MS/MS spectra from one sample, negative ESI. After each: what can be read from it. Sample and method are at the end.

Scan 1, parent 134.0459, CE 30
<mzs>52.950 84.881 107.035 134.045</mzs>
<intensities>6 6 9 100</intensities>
Composition C4H8NO4-; not identified further. RT 0.1 min.

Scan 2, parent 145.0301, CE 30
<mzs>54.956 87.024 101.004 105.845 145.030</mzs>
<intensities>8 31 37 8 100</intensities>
Tentative composition C2H5N6S-. RT 0.7 min.

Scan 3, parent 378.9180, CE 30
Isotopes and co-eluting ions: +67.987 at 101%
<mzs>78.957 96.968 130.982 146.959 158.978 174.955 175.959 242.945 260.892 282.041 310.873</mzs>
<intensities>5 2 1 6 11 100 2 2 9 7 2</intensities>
Reads as inorganic or metal-containing ion. Estimated probability 0.80. RT 1.1 min.

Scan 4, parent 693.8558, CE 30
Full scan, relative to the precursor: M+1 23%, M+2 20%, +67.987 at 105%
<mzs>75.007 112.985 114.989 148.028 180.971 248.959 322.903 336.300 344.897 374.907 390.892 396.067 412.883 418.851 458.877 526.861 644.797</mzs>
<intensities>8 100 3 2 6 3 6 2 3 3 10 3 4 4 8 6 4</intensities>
Reads as inorganic or metal-containing ion. Estimated probability 0.65. RT 1.1 min.

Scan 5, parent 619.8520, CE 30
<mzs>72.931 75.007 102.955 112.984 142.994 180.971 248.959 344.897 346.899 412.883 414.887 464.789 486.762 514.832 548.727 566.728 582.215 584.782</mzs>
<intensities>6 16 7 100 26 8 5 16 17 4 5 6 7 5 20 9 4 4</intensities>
Reads as inorganic or metal-containing ion. Estimated probability 0.65. RT 1.1 min.

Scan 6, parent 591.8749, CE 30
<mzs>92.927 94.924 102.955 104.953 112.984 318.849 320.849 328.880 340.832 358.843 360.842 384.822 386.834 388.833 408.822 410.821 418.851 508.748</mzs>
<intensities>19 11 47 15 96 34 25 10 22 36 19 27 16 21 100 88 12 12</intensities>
Reads as inorganic or metal-containing ion. Estimated probability 0.65. RT 1.1 min.

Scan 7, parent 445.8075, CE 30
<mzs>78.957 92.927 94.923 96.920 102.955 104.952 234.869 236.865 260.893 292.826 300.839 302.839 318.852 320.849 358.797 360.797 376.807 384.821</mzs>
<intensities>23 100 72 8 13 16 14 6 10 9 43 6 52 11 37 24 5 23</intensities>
Reads as inorganic or metal-containing ion. Estimated probability 0.80. RT 1.1 min.

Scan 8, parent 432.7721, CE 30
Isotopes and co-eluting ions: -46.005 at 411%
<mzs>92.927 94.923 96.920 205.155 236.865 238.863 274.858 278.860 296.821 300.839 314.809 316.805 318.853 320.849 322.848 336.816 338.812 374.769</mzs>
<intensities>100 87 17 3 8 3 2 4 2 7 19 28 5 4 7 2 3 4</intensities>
Reads as inorganic or metal-containing ion. Estimated probability 0.65. RT 1.1 min.

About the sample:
Sample origin: Homo sapiens
Mass spectrometer: Agilent 6545 QTOF
Study design: Metabolomic profiling of triple-negative breast cancer MDA-MB-231 cells with or without knockdown of the histone demethylase KDM2B. Control (empty vector) and shKDM2B cells were compared, with four biological replicates each, in positive and negative ionization modes.
Strain: MDA-MB-231
Extract: 80% methanol
Material: breast cancer cells
Genotype: KDM2B knockdown (shKDM2B)
Run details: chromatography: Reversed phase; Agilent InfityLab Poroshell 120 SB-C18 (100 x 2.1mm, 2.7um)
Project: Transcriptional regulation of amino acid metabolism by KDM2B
